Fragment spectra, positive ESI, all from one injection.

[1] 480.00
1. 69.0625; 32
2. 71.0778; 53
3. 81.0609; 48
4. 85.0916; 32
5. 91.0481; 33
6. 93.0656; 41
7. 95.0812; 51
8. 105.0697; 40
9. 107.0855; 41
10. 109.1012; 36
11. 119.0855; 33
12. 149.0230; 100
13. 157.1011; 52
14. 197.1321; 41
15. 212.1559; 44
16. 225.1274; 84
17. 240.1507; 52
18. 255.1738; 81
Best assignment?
Fragments with one fitting formula: 157.1011 C12H13+, 149.0230 C8H5O3+, 119.0855 C9H11+, 109.1012 C8H13+, 107.0855 C8H11+, 105.0697 C8H9+. Commonly read as 149.0230 (phthalate), though other structures fit. It comes off at 18.8 min.

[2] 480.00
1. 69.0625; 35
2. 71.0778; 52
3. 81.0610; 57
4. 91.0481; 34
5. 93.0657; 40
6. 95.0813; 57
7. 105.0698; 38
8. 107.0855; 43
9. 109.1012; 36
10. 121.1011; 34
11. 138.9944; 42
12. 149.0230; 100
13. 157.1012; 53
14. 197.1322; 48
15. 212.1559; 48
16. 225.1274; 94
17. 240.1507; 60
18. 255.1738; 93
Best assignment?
Fragments with one fitting formula: 157.1012 C12H13+, 149.0230 C8H5O3+, 121.1011 C9H13+, 109.1012 C8H13+, 107.0855 C8H11+, 105.0698 C8H9+. Commonly read as 149.0230 (phthalate), though other structures fit. It comes off at 18.9 min.

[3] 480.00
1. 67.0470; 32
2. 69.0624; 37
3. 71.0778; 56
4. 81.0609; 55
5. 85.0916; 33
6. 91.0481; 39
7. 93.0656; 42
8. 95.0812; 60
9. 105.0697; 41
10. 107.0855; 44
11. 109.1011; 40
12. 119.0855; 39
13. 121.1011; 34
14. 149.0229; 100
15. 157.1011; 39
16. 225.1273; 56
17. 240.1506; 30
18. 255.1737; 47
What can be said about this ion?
Fragments with one fitting formula: 157.1011 C12H13+, 121.1011 C9H13+, 119.0855 C9H11+, 109.1011 C8H13+, 107.0855 C8H11+, 105.0697 C8H9+. It comes off at 18.8 min.

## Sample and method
Study organism: Water
Run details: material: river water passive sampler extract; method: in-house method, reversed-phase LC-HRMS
